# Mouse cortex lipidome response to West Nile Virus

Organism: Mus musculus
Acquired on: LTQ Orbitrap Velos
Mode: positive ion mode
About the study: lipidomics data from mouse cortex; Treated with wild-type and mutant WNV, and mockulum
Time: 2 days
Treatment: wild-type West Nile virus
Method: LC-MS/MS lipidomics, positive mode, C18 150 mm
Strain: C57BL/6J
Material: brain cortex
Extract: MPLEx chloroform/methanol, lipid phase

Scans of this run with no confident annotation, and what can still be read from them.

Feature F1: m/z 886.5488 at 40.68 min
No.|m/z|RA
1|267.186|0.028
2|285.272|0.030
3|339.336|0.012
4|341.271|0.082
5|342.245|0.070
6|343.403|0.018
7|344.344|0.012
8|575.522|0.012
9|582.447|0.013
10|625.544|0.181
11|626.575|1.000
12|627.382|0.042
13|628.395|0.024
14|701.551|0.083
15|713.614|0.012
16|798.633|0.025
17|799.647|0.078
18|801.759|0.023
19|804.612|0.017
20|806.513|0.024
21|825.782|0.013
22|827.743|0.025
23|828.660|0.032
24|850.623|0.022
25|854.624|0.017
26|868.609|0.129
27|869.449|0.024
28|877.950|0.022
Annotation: Tentative composition C47H82O13P+. The selected precursor is its M+1 isotope peak.

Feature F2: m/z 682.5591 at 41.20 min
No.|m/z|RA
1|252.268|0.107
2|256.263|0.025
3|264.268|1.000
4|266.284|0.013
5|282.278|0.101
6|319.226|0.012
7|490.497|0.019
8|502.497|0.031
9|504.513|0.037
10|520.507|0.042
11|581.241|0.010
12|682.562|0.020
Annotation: Probably HexCer 34:1;O2, C40H77NO8, as [M+H-H2O]+.
Annotated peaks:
  682.562 C40H76NO7+ (precursor)
  520.507 C34H66NO2+ (C6H10O5 lost)
  282.278 C18H36NO+
  264.268 C18H34N+
  252.268 C17H34N+

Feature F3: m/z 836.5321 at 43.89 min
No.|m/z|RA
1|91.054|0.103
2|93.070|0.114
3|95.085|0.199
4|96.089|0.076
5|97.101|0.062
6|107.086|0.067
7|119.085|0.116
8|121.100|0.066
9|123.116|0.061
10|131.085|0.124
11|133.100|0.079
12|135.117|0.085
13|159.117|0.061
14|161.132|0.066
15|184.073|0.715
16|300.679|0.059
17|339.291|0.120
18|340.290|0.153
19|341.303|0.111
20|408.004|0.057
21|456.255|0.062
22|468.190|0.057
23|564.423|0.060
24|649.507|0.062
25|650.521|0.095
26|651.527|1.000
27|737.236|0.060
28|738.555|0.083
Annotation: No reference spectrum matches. No confident formula. Small ions: 161.132 C12H17+, 159.117 C12H15+, 135.117 C10H15+, 131.085 C10H11+, 123.116 C9H15+, 121.100 C9H13+, 119.085 C9H11+, 107.086 C8H11+, 97.101 C7H13+, 95.085 C7H11+, 93.070 C7H9+, 91.054 C7H7+.

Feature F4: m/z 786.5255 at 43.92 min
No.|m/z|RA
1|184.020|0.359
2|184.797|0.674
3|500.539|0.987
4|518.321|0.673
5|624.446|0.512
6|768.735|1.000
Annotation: Tentative composition C42H77NO10P+.

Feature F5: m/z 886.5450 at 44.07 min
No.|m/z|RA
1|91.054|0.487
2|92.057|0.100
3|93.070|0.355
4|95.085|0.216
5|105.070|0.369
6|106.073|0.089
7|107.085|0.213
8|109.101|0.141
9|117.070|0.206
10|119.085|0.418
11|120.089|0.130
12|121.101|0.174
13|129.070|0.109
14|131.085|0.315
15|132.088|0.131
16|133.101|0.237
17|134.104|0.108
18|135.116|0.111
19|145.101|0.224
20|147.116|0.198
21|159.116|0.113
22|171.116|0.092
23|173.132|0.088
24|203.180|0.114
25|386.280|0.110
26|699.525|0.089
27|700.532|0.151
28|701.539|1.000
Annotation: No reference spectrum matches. No confident formula. Small ions: 173.132 C13H17+, 171.116 C13H15+, 159.116 C12H15+, 147.116 C11H15+, 145.101 C11H13+, 135.116 C10H15+, 133.101 C10H13+, 131.085 C10H11+, 129.070 C10H9+, 121.101 C9H13+, 119.085 C9H11+, 117.070 C9H9+, 109.101 C8H13+, 107.085 C8H11+, 105.070 C8H9+, 95.085 C7H11+, 93.070 C7H9+, 91.054 C7H7+. Commonly read as 91.054 (benzyl or tropylium), though other structures fit.

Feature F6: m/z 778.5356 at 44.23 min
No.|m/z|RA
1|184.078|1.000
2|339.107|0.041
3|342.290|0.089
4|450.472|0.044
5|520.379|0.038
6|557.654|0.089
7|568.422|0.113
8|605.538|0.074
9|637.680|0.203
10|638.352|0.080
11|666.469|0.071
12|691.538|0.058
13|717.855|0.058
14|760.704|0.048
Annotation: The ion is C44H77NO8P+. Much of the strong signal is not assigned to this ion.

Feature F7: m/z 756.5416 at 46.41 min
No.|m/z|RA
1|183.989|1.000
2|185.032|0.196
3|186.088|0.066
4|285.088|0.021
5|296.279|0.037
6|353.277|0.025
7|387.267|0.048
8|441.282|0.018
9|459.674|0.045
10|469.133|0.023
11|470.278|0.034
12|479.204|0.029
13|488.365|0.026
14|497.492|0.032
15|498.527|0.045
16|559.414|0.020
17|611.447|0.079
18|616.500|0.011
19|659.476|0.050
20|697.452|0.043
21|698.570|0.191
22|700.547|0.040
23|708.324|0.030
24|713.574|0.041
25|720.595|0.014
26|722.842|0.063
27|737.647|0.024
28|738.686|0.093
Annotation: Tentative composition C42H77NO8P+. The selected precursor is its M+2 isotope peak.

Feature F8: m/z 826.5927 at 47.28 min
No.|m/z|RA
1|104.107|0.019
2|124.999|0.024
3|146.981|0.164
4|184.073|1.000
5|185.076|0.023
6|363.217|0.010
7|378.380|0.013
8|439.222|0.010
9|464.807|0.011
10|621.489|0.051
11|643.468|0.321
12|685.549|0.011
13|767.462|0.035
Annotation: Probably PC 38:4;O, C46H84NO9P, as [M+H]+.
Annotated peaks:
  643.468 C36H68O7P+ (C10H17NO2 lost)
  184.073 C5H15NO4P+
